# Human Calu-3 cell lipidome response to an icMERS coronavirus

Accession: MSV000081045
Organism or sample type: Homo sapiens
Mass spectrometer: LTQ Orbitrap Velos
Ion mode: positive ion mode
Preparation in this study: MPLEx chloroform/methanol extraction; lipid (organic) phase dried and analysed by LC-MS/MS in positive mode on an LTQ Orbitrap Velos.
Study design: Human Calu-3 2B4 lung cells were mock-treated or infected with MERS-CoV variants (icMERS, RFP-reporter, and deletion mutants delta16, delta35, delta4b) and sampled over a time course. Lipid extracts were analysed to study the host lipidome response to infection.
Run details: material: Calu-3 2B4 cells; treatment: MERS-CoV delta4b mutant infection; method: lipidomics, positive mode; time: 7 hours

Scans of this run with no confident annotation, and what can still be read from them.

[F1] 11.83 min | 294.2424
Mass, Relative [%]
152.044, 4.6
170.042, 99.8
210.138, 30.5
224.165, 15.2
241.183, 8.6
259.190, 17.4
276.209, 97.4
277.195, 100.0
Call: Best ion formula, uncertain: C18H32NO2+. Much of the strong signal is not assigned to this ion.

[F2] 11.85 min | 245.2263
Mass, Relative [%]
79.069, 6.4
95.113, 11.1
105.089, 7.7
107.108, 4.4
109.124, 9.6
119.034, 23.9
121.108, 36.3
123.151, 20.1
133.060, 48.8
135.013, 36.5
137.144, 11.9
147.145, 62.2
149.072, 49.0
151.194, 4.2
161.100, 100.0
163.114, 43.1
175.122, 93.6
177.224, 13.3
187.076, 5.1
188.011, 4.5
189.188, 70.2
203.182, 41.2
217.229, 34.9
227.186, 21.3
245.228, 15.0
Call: The ion is C18H29+. This scan alone may not settle the call. Much of the strong signal is not assigned to this ion.

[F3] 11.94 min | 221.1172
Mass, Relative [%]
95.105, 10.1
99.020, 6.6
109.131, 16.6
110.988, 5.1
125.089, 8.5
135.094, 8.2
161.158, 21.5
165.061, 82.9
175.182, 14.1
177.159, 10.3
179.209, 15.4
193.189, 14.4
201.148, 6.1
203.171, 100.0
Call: The ion is C13H17O3+. May be an in-source fragment. Much of the strong signal is not assigned to this ion.

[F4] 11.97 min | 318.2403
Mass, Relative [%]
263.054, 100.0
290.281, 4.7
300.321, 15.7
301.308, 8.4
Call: The ion is C18H33NNaO2+. This ion alone may not settle the call.

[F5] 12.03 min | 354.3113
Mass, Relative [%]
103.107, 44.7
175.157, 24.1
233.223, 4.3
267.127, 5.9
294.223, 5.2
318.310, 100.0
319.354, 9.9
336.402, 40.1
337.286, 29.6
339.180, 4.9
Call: Likely siloxane background ion. This scan alone may not settle the call. Estimated probability 0.93.

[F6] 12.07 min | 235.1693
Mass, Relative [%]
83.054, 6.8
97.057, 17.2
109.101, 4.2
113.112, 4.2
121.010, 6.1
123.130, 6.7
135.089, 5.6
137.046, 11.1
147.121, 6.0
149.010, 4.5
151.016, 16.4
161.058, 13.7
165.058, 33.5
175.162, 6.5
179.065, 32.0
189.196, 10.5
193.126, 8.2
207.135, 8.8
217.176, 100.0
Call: The ion is C15H23O2+. This scan alone may not settle the call. Much of the strong signal is not assigned to this ion.

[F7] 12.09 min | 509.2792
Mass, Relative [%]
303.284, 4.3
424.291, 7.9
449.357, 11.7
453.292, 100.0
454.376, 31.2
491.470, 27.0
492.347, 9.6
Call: C29H43NaO4P+; most likely C29H43O4P as [M+Na]+. No structure assigned. Likely class: Organic phosphoric acids and derivatives. This ion alone may not settle the call. Estimated probability 0.88.

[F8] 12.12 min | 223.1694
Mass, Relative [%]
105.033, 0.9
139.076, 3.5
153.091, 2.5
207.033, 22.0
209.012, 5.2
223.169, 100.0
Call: Likely siloxane background ion. Estimated probability 0.95.

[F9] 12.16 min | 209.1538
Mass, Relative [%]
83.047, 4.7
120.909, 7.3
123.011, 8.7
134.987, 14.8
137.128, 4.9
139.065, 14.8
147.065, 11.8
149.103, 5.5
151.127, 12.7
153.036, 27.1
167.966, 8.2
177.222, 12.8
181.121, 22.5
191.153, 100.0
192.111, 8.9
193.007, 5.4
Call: Best ion formula, uncertain: C13H21O2+. This scan alone may not settle the call. Much of the strong signal is not assigned to this ion.

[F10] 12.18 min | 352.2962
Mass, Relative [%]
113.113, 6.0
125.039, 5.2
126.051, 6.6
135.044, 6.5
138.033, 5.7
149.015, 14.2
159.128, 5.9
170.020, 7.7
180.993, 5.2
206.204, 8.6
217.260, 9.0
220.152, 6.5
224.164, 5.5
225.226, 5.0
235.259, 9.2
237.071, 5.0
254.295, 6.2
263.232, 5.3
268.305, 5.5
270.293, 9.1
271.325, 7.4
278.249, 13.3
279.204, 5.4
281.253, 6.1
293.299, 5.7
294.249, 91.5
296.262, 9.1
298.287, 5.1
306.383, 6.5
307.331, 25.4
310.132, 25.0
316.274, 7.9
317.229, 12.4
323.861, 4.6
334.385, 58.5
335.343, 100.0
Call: Best ion formula, uncertain: C20H38N3O2+. This scan alone may not settle the call. Much of the strong signal is not assigned to this ion.

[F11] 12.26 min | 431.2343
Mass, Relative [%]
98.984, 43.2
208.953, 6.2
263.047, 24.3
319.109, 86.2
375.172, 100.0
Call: Mass differences fit C4H8 to 375.172. Tentative formulas, best first: C25H36O4P+ (score 0.46, explains 66%). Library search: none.

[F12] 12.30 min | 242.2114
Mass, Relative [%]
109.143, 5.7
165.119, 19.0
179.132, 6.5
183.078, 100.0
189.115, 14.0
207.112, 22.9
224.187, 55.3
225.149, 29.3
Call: Best ion formula, uncertain: C14H28NO2+. Much of the strong signal is not assigned to this ion.

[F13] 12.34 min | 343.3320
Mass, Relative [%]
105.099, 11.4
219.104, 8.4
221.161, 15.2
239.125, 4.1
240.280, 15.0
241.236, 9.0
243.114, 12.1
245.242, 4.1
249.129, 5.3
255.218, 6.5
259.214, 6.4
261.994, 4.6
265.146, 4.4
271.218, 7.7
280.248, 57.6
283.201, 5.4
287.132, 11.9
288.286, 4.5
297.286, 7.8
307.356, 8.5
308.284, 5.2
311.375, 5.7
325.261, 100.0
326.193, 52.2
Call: Best ion formula, uncertain: C20H43N2O2+. This scan alone may not settle the call. Much of the strong signal is not assigned to this ion.

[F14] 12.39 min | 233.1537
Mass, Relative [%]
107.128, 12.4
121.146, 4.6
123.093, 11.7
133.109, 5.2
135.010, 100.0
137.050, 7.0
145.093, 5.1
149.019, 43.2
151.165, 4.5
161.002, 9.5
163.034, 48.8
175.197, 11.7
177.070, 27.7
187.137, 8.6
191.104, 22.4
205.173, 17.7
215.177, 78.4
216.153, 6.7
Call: The ion is C15H21O2+. This scan alone may not settle the call. Much of the strong signal is not assigned to this ion.

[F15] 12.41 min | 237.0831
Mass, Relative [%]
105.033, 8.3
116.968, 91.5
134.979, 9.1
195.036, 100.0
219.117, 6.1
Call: Reads as calcium adduct ion (CaC8H21O3S+). Estimated probability 0.93.

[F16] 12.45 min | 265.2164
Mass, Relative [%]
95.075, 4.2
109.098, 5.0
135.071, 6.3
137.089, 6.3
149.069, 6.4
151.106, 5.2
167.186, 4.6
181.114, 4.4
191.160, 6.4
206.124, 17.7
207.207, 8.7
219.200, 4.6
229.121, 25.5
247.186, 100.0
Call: Best ion formula, uncertain: C17H29O2+. May be an in-source fragment. Much of the strong signal is not assigned to this ion.
